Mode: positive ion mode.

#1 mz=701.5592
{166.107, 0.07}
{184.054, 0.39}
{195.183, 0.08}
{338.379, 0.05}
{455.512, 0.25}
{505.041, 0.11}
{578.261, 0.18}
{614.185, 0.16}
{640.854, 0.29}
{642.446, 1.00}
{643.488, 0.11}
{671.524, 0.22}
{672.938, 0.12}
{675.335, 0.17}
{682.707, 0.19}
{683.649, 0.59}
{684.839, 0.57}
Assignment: Tentative composition C39H78N2O6P+. This scan alone may not settle the call. RT = 45.8 min

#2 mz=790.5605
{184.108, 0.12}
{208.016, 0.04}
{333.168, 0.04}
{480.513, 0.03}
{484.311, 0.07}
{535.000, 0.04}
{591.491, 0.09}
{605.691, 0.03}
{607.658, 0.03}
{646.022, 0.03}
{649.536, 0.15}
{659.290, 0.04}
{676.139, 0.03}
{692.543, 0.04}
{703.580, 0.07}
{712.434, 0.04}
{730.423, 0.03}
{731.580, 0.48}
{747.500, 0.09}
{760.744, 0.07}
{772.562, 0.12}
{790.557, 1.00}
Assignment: Tentative composition C42H81NO10P+. This ion alone may not settle the call. RT = 46.0 min

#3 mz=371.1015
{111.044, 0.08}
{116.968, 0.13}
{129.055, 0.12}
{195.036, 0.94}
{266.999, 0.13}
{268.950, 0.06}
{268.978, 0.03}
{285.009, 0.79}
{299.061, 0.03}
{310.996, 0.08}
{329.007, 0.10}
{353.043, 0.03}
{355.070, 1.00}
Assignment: Likely siloxane background ion. RT = 46.1 min

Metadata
Species: Homo sapiens
Instrument: LTQ Orbitrap Velos
Study design: Human Calu-3 lung cells were infected with pandemic H1N1 influenza virus (Cal04) or mock-infected, and lipids were profiled over a time course. Five biological replicates per condition and time point were collected.
This injection: time: 0 h; material: cultured lung cells, lipid extract; method: lipidomics LC-MS/MS, positive mode, C18 column, LTQ Orbitrap Velos; treatment: mock infection; strain: Calu-3; extract: MPLEx chloroform/methanol, organic phase (lipids)
Dataset: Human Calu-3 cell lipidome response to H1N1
